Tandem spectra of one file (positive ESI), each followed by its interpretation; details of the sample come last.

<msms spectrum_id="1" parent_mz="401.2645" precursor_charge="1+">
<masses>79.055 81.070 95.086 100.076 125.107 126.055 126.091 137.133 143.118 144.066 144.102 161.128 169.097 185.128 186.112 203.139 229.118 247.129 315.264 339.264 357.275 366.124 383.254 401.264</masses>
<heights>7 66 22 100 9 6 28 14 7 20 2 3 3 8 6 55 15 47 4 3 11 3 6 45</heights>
<ion>"C6H7+" "C6H9+" "C7H11+" "C5H10NO+" "C7H13N2+" "C6H8NO2+" "C7H12NO+" "C10H17+" "C7H15N2O+" "C6H10NO3+" "" "" "" "C9H17N2O2+" "C9H16NO3+" "C9H19N2O3+ loss of C11H18O3" "C10H17N2O4+ loss of C10H20O2" "C10H19N2O5+ loss of C10H18O" "" "" "" "" "" "C20H37N2O6+ precursor"</ion>
</msms>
Tentative composition C20H37N2O6+. (p = 0.77). Elutes at 237 s.

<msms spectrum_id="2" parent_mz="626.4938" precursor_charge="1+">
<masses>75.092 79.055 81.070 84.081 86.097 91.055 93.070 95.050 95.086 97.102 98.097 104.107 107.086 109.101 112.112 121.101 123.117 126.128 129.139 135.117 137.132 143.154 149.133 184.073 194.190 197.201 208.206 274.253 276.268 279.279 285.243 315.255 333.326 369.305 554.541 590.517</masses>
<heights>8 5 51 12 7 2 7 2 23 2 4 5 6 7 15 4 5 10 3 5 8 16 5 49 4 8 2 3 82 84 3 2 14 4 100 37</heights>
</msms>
Small ions: 143.154 C8H19N2+, 126.128 C8H16N+, 112.112 C7H14N+, 109.101 C8H13+, 107.086 C8H11+, 104.107 C5H14NO+, 95.086 C7H11+, 93.070 C7H9+, 86.097 C5H12N+, 84.081 C5H10N+, 81.070 C6H9+, 75.092 C3H11N2+. Formula: undetermined. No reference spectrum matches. Elutes at 579 s.

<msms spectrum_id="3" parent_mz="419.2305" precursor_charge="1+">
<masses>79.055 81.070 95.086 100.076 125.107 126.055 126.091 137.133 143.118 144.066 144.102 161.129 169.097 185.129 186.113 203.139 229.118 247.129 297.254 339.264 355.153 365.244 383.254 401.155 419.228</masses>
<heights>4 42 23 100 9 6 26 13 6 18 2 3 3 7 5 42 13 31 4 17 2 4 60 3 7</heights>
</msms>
Small ions: 144.066 C6H10NO3+, 143.118 C7H15N2O+, 137.133 C10H17+, 126.091 C7H12NO+, 126.055 C6H8NO2+, 125.107 C7H13N2+, 100.076 C5H10NO+, 95.086 C7H11+, 81.070 C6H9+. Formula: undetermined. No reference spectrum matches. Elutes at 367 s.

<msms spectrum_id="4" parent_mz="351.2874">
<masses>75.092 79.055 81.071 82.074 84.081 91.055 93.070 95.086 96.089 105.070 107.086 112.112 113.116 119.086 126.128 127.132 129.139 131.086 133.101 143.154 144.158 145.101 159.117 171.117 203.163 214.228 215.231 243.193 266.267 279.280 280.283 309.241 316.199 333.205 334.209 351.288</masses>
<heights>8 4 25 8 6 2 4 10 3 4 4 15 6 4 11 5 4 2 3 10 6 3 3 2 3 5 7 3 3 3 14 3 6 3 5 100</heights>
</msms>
Losses from the precursor: C3H6 to 309.241. Small ions: 143.154 C8H19N2+, 131.086 C10H11+, 129.139 C7H17N2+, 126.128 C8H16N+, 119.086 C9H11+, 112.112 C7H14N+, 107.086 C8H11+, 105.070 C8H9+, 95.086 C7H11+, 93.070 C7H9+, 91.055 C7H7+, 84.081 C5H10N+, 81.071 C6H9+, 79.055 C6H7+, 75.092 C3H11N2+. Formula: undetermined. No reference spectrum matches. Elutes at 571 s.

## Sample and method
Source given for the study: environmental samples
Acquired on: Q Exactive
Preparation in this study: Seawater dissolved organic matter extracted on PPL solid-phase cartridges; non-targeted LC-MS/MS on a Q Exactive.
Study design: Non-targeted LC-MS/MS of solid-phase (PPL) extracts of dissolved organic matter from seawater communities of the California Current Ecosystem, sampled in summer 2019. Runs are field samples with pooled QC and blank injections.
Extract: PPL solid-phase extraction
Material: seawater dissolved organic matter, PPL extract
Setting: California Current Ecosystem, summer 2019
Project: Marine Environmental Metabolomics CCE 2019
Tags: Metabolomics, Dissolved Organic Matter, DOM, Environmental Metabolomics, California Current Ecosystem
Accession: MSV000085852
